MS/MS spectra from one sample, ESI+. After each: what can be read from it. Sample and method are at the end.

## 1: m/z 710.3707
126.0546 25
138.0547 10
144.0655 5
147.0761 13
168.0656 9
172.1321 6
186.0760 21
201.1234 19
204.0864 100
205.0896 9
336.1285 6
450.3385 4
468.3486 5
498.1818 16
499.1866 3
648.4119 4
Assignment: Low-mass fragments fit 168.0656 C8H10NO3+, 147.0761 C5H11N2O3+, 138.0547 C7H8NO2+, 126.0546 C6H8NO2+. Elutes at 378 s.

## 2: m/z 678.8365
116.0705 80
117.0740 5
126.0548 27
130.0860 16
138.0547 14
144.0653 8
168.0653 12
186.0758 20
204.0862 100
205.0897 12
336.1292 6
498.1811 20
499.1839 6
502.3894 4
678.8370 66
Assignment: Low-mass fragments fit 168.0653 C8H10NO3+, 144.0653 C6H10NO3+, 138.0547 C7H8NO2+, 130.0860 C6H12NO2+, 126.0548 C6H8NO2+, 116.0705 C5H10NO2+. Elutes at 367 s.

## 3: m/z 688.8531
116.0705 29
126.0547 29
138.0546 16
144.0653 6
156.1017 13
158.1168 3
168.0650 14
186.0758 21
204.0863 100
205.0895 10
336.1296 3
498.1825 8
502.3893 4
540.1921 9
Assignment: Low-mass fragments fit 156.1017 C8H14NO2+, 144.0653 C6H10NO3+, 138.0546 C7H8NO2+, 126.0547 C6H8NO2+, 116.0705 C5H10NO2+. Elutes at 376 s.

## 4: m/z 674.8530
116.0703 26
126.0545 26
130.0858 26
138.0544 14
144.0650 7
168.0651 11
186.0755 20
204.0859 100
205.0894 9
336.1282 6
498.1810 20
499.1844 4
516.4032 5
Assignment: Low-mass fragments fit 168.0651 C8H10NO3+, 144.0650 C6H10NO3+, 130.0858 C6H12NO2+, 116.0703 C5H10NO2+. Elutes at 369 s.

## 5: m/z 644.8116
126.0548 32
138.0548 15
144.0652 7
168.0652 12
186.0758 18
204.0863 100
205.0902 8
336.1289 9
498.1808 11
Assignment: Low-mass fragments fit 168.0652 C8H10NO3+, 144.0652 C6H10NO3+, 138.0548 C7H8NO2+, 126.0548 C6H8NO2+. Elutes at 380 s.

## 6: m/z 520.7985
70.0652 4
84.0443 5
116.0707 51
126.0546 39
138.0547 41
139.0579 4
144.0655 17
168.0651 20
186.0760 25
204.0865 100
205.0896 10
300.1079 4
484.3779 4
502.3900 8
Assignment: Low-mass fragments fit 168.0651 C8H10NO3+, 144.0655 C6H10NO3+, 138.0547 C7H8NO2+, 126.0546 C6H8NO2+, 116.0707 C5H10NO2+, 84.0443 C4H6NO+. Elutes at 377 s.

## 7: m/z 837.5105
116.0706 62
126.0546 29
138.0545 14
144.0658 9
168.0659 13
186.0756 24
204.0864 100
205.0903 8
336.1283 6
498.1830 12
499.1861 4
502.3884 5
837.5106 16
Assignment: Low-mass fragments fit 144.0658 C6H10NO3+, 126.0546 C6H8NO2+, 116.0706 C5H10NO2+. Elutes at 368 s.

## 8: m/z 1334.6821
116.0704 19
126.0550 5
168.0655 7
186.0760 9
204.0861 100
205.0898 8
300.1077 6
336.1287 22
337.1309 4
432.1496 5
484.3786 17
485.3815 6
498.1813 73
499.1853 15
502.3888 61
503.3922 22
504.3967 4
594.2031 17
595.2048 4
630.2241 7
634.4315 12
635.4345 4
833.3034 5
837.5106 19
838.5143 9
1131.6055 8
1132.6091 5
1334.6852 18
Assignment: Low-mass fragments fit 168.0655 C8H10NO3+, 116.0704 C5H10NO2+. Elutes at 368 s.

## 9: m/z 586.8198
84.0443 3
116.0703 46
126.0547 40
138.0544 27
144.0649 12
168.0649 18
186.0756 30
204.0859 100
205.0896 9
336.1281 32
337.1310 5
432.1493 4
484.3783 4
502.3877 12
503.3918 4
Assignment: Low-mass fragments fit 144.0649 C6H10NO3+, 126.0547 C6H8NO2+, 116.0703 C5H10NO2+. Elutes at 369 s.

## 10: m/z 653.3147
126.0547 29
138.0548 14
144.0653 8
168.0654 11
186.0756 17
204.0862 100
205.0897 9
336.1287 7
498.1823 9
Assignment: Low-mass fragments fit 168.0654 C8H10NO3+, 144.0653 C6H10NO3+, 138.0548 C7H8NO2+, 126.0547 C6H8NO2+. Elutes at 375 s.

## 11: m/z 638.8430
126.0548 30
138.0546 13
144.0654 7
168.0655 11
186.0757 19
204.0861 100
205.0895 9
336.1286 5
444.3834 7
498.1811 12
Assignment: Low-mass fragments fit 168.0655 C8H10NO3+, 144.0654 C6H10NO3+, 138.0546 C7H8NO2+, 126.0548 C6H8NO2+. Elutes at 368 s.

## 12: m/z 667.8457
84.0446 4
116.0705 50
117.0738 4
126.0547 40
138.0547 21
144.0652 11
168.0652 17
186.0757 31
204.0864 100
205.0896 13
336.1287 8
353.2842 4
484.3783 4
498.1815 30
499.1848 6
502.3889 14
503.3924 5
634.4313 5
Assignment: Low-mass fragments fit 168.0652 C8H10NO3+, 144.0652 C6H10NO3+, 138.0547 C7H8NO2+, 126.0547 C6H8NO2+, 116.0705 C5H10NO2+. Elutes at 367 s.

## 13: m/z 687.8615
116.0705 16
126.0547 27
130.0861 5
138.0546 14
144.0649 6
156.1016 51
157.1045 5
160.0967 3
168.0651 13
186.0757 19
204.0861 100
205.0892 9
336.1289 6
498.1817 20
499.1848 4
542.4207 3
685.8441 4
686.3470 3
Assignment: Low-mass fragments fit 168.0651 C8H10NO3+, 156.1016 C8H14NO2+, 144.0649 C6H10NO3+, 138.0546 C7H8NO2+, 126.0547 C6H8NO2+, 116.0705 C5H10NO2+. Elutes at 371 s.

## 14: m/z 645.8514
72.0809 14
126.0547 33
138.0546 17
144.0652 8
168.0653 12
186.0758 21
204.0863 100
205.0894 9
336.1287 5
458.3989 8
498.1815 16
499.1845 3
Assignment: Low-mass fragments fit 168.0653 C8H10NO3+, 144.0652 C6H10NO3+, 138.0546 C7H8NO2+, 126.0547 C6H8NO2+, 72.0809 C4H10N+. Elutes at 370 s.

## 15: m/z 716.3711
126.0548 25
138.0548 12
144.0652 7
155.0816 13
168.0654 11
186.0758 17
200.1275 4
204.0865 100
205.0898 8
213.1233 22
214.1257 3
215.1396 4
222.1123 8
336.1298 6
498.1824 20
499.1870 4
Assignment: Low-mass fragments fit 168.0654 C8H10NO3+, 144.0652 C6H10NO3+, 138.0548 C7H8NO2+, 126.0548 C6H8NO2+. Elutes at 377 s.

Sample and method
Species: Melophlus (sponge)
Preparation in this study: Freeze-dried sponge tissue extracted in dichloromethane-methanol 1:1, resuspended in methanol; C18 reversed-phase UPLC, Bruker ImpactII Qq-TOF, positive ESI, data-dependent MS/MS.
Sample metadata: setting: Guam; method: C18 reversed phase, positive ESI, Bruker ImpactII Qq-TOF; material: frozen sponge tissue; extract: dichloromethane-methanol (1:1)
Data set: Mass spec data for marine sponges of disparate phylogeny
Tags: Marine sponge, Natural products
Repository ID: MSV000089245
